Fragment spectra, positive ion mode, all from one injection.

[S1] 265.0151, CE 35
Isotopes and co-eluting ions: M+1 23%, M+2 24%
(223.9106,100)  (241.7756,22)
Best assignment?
Likely inorganic or metal-containing ion. A better scan would help confirm this. Estimated probability 0.78. Retention time: 560 s.

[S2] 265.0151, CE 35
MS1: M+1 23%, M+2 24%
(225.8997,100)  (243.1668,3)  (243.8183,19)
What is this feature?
Likely inorganic or metal-containing ion. A better scan would help confirm this. Estimated probability 0.78. Retention time: 560 s.

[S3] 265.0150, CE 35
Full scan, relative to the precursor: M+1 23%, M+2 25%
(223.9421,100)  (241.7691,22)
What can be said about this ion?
Likely inorganic or metal-containing ion. A better scan would help confirm this. Estimated probability 0.78. Retention time: 561 s.

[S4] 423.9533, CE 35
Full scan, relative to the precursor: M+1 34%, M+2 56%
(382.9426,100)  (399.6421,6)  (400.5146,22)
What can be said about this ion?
Likely inorganic or metal-containing ion. A better scan would help confirm this. Estimated probability 0.78. Retention time: 562 s.

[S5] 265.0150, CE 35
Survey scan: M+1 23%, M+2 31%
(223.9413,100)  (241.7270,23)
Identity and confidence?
Likely inorganic or metal-containing ion. A better scan would help confirm this. Estimated probability 0.78. Retention time: 563 s.

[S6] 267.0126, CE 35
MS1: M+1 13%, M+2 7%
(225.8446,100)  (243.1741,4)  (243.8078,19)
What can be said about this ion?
Likely inorganic or metal-containing ion. A better scan would help confirm this. Estimated probability 0.78. Retention time: 564 s.

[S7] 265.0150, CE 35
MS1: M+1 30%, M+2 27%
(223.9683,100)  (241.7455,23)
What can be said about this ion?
Likely inorganic or metal-containing ion. A better scan would help confirm this. Estimated probability 0.78. Retention time: 565 s.

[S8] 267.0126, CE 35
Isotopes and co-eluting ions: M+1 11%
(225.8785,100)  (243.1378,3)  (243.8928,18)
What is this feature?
Likely inorganic or metal-containing ion. A better scan would help confirm this. Estimated probability 0.78. Retention time: 566 s.

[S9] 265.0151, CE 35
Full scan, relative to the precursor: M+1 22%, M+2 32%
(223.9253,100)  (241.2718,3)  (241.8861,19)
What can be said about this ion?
Likely inorganic or metal-containing ion. A better scan would help confirm this. Estimated probability 0.78. Retention time: 566 s.

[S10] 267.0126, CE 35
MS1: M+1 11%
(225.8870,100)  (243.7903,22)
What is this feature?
Likely inorganic or metal-containing ion. A better scan would help confirm this. Estimated probability 0.78. Retention time: 567 s.

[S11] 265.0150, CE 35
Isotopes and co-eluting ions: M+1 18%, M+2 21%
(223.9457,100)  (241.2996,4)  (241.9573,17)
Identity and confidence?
Likely inorganic or metal-containing ion. A better scan would help confirm this. Estimated probability 0.78. Retention time: 568 s.

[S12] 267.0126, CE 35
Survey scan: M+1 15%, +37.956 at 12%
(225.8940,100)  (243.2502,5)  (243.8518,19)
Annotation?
Likely inorganic or metal-containing ion. A better scan would help confirm this. Estimated probability 0.78. Retention time: 569 s.

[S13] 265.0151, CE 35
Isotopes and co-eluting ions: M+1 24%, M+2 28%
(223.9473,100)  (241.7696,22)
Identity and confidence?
Likely inorganic or metal-containing ion. A better scan would help confirm this. Estimated probability 0.78. Retention time: 570 s.

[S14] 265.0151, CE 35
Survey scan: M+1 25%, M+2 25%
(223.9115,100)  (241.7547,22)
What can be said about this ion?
Likely inorganic or metal-containing ion. A better scan would help confirm this. Estimated probability 0.78. Retention time: 571 s.

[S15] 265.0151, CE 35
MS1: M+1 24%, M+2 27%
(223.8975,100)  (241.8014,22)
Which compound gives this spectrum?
Likely inorganic or metal-containing ion. Estimated probability 0.80. Retention time: 573 s.

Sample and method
Listed for the study as a whole: Petroselinum crispum, blank sample
Instrument: LTQ-FT (Thermo Fisher Scientific)
Sample: cultivar: Paramount; treatment: cultivation shelf grown, 34S labeled; organism: Petroselinum crispum; tissue: root
Title: LC-MS analysis of parsley
Accession: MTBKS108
